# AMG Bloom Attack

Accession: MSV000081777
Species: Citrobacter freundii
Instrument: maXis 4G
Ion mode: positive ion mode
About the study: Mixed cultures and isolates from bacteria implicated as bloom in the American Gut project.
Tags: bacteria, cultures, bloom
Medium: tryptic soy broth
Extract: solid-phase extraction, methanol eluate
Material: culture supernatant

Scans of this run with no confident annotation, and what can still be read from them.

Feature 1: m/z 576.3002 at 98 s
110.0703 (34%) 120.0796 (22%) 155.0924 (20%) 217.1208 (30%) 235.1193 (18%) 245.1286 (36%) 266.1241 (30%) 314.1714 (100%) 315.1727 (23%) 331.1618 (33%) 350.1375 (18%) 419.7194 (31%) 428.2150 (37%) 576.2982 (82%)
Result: Unassigned.

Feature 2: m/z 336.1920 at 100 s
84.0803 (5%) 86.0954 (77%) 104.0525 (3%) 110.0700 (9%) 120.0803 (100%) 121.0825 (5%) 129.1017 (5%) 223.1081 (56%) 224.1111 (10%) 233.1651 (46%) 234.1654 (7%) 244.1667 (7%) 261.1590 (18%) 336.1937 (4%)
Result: [M+H]+ of C17H25N3O4; a weak lead is Leu-Phe-Gly, CC(C)CC(N)C(=O)NC(Cc1ccccc1)C(=O)NCC(=O)O or something close to it.
Peaks:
- 84.0803 C5H10N+
- 86.0954 C5H12N+
- 110.0700 C5H8N3+
- 120.0803 C8H10N+
- 129.1017 C6H13N2O+
- 223.1081 C11H15N2O3+
- 233.1651 C14H21N2O+
- 261.1590 C15H21N2O2+
- 336.1937 precursor
Candidates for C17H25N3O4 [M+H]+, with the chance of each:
- 0.38 Leu-Phe-Gly, CC(C)CC(N)C(=O)NC(Cc1ccccc1)C(=O)NCC(=O)O
- 0.07 Ile-Phe-Gly, CCC(C)C(N)C(=O)NC(Cc1ccccc1)C(=O)NCC(=O)O
- 0.55 other

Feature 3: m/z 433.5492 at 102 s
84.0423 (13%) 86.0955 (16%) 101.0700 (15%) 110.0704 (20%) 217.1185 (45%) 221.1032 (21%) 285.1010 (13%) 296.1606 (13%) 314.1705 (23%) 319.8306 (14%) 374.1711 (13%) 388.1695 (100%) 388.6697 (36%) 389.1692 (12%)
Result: Low-mass fragments fit 101.0700 C4H9N2O+, 86.0955 C5H12N+.

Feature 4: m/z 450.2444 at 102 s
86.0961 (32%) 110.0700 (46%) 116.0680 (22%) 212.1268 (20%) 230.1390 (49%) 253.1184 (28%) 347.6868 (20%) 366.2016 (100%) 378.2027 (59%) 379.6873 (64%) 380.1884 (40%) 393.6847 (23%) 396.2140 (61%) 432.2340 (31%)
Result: Best ion formula, uncertain: C19H36N3O9+.
Peaks:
- 86.0961 C5H12N+
- 110.0700 C5H8N3+
- 212.1268 C11H18NO3+
- 230.1390 C11H20NO4+
- 366.2016 C18H28N3O5+
- 378.2027 C19H28N3O5+
- 380.1884 C16H30NO9+
- 396.2140 C19H30N3O6+
- 432.2340 C19H34N3O8+
Candidates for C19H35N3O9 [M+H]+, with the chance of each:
- 0.06 CC(C)CC(NCC(=O)C(O)C(O)C(O)CO)C(=O)NCC(=O)NC(C(=O)O)C(C)C (in silico)
- 0.04 CCC(C)C(NCC(=O)C(O)C(O)C(O)CO)C(=O)NCC(=O)NC(C(=O)O)C(C)C (in silico)
- 0.90 other

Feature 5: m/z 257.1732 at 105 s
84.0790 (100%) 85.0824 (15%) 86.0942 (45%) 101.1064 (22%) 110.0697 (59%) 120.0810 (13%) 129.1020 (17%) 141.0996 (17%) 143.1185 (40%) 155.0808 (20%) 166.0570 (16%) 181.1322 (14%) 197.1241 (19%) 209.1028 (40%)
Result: Low-mass fragments fit 120.0810 C8H10N+, 101.1064 C5H13N2+, 84.0790 C5H10N+.

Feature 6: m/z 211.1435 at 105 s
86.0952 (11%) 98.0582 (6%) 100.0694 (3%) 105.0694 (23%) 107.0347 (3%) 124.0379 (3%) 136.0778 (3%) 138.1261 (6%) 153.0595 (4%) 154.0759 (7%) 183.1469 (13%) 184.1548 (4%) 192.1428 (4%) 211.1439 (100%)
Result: Best ion formula, uncertain: C11H19N2O2+. May be an in-source fragment.
Peaks:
- 86.0952 C5H12N+
- 98.0582 C5H8NO+
- 105.0694 C8H9+
- 124.0379 C6H6NO2+
- 138.1261 C9H16N+
- 183.1469 C10H19N2O+
- 211.1439 precursor

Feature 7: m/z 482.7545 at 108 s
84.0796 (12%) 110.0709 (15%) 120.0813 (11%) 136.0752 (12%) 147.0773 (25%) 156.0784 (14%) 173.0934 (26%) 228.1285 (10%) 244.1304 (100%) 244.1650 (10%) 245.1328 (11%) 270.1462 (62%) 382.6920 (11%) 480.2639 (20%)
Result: Low-mass fragments fit 120.0813 C8H10N+, 84.0796 C5H10N+.

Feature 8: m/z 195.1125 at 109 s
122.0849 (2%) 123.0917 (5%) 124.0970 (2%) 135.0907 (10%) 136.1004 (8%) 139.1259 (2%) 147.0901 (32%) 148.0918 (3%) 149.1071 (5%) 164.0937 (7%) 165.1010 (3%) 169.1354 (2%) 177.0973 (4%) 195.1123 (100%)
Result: Likely formula C10H14N2O2 ([M+H]+, ion C10H15N2O2+).
Peaks:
- 123.0917 C7H11N2+
- 135.0907 C8H11N2+
- 147.0901 C9H11N2+
- 149.1071 C9H13N2+
- 165.1010 C9H13N2O+
- 195.1123 precursor

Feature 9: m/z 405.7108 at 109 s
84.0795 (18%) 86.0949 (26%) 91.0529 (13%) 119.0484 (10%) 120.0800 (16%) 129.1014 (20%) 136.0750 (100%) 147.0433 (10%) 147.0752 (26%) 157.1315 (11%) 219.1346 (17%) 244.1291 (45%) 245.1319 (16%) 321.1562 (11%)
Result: Low-mass fragments fit 86.0949 C5H12N+, 84.0795 C5H10N+.

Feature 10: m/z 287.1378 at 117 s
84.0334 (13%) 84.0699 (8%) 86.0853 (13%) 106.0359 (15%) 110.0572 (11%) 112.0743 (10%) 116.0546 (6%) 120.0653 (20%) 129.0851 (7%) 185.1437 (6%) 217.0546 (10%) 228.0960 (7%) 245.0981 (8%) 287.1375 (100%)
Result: Best ion formula, uncertain: C14H20N2NaO3+. This ion alone may not settle the call.
Peaks:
- 110.0572 C4H9NNaO+
- 120.0653 C4H10NO3+
- 287.1375 precursor

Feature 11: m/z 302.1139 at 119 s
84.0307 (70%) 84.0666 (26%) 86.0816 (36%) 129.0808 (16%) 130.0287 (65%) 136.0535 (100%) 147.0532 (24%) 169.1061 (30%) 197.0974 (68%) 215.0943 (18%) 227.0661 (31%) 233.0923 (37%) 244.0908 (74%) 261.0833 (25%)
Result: Best ion formula, uncertain: C15H16N3O4+. This scan alone may not settle the call.
Peaks:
- 197.0974 C14H13O+
- 233.0923 C12H13N2O3+

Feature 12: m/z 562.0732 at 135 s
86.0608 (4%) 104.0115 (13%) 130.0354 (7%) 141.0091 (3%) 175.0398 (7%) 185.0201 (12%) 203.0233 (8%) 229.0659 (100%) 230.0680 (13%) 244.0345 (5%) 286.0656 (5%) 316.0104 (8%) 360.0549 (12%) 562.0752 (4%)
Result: No annotation.

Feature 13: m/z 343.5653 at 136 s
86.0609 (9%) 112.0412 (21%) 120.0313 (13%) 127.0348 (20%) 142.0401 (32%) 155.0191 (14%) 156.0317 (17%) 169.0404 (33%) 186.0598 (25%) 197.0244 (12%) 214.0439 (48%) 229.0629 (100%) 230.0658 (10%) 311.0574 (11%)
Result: Low-mass fragments fit 86.0609 C4H8NO+.

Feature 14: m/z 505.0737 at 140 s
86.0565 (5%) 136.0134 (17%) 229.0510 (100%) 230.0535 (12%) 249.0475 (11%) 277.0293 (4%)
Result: Ranked ion formulas (unconfirmed): C13H23N4O13P2+ (score 0.24, explains 93%).

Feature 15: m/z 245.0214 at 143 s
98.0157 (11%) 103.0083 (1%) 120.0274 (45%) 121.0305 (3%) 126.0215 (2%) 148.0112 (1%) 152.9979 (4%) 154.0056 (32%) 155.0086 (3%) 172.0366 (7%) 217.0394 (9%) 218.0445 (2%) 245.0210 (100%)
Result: Ranked ion formulas (unconfirmed): C8H9N2O5S+ (score 0.10, explains 73%).

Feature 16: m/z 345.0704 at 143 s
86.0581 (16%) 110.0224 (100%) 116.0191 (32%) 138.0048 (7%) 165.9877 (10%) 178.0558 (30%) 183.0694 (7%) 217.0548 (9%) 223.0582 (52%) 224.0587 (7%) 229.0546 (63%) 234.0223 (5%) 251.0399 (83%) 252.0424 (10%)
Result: No annotation.

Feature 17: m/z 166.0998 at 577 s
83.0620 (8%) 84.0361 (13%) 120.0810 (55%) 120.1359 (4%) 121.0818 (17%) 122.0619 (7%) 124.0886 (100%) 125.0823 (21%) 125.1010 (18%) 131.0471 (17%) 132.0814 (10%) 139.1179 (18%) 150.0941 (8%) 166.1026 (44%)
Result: Mass differences fit C2H2O to 124.0886.

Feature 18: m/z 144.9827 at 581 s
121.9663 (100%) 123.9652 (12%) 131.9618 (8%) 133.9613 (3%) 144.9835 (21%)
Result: Reads as inorganic or metal-containing ion. This scan alone may not settle the call.

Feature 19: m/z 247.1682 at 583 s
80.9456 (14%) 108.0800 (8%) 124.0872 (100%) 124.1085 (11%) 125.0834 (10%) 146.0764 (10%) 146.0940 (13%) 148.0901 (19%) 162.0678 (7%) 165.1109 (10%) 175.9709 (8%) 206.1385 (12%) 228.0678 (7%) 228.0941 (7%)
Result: Composition C12H19N6+; not identified further. This scan alone may not settle the call.
Peaks:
- 108.0800 C7H10N+
- 124.0872 C6H10N3+
- 125.0834 C5H9N4+
- 206.1385 C10H16N5+

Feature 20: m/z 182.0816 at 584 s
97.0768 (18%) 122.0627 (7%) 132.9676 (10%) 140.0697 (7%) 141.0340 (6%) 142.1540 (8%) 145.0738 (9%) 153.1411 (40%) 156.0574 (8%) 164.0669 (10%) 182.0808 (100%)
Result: Best ion formula, uncertain: C9H12NO3+.

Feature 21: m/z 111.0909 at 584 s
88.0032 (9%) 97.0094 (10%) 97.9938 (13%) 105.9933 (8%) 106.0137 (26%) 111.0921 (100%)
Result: Best ion formula, uncertain: C6H11N2+.

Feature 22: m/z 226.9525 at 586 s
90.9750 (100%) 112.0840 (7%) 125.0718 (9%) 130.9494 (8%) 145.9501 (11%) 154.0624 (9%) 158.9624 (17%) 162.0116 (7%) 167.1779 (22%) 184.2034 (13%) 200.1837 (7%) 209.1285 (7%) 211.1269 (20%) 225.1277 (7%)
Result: Probably not a sample metabolite as such: salt cluster ion, C3H3O6Na4+. This scan alone may not settle the call.

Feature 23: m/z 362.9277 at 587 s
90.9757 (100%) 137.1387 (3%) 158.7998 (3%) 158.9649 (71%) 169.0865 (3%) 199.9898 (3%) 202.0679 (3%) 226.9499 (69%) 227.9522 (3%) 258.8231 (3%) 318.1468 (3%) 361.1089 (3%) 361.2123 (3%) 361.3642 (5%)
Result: Probably not a sample metabolite as such: salt cluster ion, C2H9O10SNa6+.

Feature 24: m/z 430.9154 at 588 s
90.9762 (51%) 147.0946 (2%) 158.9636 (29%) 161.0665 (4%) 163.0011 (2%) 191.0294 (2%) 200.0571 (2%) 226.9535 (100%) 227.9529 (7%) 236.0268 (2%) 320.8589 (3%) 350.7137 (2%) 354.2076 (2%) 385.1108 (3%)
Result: Reads as inorganic or metal-containing ion.

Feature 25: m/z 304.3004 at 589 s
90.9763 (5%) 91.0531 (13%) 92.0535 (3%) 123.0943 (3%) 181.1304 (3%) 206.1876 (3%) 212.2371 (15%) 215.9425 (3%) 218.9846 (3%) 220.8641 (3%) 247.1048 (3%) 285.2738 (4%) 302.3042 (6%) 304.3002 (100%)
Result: Composition C21H38N+; not identified further.

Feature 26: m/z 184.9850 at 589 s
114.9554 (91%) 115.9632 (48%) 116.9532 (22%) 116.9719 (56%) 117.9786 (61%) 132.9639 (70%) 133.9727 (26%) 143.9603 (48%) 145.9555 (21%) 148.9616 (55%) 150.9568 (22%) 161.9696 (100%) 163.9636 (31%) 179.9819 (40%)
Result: Reads as inorganic or metal-containing ion.

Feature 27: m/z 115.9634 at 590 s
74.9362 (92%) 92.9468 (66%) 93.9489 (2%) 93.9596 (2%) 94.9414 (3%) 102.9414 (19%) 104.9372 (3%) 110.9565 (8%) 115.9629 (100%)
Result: Reads as inorganic or metal-containing ion.

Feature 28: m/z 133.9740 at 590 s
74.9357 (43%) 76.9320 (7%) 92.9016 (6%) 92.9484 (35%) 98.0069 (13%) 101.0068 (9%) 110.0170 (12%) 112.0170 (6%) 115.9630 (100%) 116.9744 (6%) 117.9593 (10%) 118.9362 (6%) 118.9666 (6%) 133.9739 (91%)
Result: Reads as inorganic or metal-containing ion.

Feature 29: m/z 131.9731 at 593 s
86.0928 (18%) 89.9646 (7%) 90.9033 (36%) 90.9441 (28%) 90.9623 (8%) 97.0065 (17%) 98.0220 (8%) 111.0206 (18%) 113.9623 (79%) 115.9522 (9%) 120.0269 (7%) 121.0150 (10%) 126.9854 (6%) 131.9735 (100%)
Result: Reads as inorganic or metal-containing ion.
